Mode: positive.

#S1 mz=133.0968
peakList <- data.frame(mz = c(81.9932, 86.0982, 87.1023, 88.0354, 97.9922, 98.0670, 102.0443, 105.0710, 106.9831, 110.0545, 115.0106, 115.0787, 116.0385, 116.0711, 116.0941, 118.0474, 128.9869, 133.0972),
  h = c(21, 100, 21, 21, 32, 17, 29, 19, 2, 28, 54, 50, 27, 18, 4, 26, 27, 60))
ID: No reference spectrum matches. No formula scored well. Neutral losses: NH3 to 116.0711. Fragments with one fitting formula: 116.0711 C5H10NO2+. Elutes at 66 s.

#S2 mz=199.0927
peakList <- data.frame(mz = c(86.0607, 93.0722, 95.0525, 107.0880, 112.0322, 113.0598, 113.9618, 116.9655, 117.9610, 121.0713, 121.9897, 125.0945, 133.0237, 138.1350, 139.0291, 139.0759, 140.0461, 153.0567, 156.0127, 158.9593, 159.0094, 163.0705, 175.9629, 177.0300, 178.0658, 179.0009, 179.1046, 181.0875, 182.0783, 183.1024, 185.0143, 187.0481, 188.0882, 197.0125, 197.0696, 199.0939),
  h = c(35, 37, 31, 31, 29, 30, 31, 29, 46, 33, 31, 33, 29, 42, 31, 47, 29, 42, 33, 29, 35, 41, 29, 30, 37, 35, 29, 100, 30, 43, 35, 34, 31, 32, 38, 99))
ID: Ion formula probably C8H16NaO4+. This ion alone may not settle the call. Much of the strong signal is not assigned to this ion. Elutes at 68 s.

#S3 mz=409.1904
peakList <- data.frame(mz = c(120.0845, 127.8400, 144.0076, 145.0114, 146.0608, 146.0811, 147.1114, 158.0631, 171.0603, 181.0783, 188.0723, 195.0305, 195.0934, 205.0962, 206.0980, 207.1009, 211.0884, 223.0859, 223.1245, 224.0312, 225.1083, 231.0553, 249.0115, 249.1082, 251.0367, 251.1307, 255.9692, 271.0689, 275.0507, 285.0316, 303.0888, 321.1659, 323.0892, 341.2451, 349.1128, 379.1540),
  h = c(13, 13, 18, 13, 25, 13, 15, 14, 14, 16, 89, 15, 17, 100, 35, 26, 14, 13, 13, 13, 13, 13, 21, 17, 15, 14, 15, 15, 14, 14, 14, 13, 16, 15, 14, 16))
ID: The ion at 205.0962 would be the monomer if this is a proton-bound dimer. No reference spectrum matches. No formula scored well. Fragments with one fitting formula: 147.1114 C6H15N2O2+, 146.0811 C6H12NO3+. Elutes at 77 s.

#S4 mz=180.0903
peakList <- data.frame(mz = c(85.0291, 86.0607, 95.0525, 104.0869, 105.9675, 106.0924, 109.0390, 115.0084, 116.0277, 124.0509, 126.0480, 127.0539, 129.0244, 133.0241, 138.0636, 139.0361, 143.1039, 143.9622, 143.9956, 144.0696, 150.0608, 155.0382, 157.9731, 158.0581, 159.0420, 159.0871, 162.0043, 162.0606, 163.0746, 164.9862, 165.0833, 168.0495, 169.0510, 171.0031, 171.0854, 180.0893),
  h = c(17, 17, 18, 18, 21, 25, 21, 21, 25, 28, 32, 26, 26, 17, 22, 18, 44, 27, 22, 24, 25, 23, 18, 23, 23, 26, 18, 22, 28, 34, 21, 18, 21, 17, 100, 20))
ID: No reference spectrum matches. No formula scored well. Neutral losses: 2 H2O to 144.0696. Fragments with one fitting formula: 86.0607 C4H8NO+. Elutes at 78 s.

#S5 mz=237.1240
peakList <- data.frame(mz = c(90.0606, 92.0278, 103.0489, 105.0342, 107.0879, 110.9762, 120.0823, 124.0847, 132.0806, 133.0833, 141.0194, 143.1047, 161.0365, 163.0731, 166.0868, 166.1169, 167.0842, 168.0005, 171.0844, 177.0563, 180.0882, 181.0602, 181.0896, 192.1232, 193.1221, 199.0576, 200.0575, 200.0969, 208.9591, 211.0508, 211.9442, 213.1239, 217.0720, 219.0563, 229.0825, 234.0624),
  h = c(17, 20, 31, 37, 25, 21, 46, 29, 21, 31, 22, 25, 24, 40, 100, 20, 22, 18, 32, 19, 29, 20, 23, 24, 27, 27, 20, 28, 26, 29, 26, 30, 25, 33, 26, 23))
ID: Ion formula probably C12H17N2O3+. Much of the strong signal is not assigned to this ion. Elutes at 87 s.

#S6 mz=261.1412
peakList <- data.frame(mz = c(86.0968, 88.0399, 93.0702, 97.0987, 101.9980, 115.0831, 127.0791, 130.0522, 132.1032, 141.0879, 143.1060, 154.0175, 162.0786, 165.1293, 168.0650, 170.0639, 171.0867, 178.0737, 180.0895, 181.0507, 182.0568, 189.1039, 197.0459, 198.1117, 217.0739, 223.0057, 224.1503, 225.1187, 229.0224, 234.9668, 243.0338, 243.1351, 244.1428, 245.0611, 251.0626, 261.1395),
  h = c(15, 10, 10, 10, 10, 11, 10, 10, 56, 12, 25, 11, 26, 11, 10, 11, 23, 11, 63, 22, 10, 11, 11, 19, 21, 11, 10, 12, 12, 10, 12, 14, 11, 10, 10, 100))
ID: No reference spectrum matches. No formula scored well. Neutral losses: 2 H2O to 225.1187, C6H10O4 to 115.0831. Fragments with one fitting formula: 132.1032 C6H14NO2+, 93.0702 C7H9+, 86.0968 C5H12N+. Commonly read as 86.0968 (leucine or isoleucine immonium), though other structures fit. Elutes at 90 s.

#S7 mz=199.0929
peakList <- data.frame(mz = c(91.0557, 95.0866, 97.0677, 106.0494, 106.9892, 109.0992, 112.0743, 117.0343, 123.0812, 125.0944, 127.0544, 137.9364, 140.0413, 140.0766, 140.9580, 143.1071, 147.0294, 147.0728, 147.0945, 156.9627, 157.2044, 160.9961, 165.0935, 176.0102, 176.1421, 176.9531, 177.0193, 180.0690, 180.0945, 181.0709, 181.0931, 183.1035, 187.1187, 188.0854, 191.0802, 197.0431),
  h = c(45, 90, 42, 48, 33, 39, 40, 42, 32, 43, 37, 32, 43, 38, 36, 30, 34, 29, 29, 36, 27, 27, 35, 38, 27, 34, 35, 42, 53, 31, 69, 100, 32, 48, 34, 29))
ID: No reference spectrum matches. No formula scored well. Fragments with one fitting formula: 106.0494 C3H8NO3+, 95.0866 C7H11+. Elutes at 105 s.

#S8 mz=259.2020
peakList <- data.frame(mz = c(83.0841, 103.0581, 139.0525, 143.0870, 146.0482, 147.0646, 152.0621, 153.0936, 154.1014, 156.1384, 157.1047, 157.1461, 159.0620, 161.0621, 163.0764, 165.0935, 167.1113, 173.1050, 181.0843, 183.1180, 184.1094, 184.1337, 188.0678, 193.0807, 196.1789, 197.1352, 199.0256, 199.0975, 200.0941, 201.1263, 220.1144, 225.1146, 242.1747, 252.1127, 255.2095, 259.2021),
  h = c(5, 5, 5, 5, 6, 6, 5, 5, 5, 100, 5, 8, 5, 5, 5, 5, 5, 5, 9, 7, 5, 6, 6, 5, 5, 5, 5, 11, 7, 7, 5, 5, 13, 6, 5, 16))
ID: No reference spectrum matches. Tentative formulas, best first: C13H27N2O3+ (score 0.53, explains 40%). The first would be C13H26N2O3 as [M+H]+. Under C13H27N2O3+: main product ions: 242.1747 C13H24NO3+, 184.1337 C10H18NO2+, 156.1384 C9H18NO+, 83.0841 C6H11+. Neutral losses: NH3 to 242.1747. Elutes at 144 s.

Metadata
Organism: Homo sapiens
Acquired on: maXis (Bruker Daltonics maXis series)
Preparation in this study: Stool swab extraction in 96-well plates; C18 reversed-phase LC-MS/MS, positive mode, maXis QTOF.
Material: human stool
Dataset: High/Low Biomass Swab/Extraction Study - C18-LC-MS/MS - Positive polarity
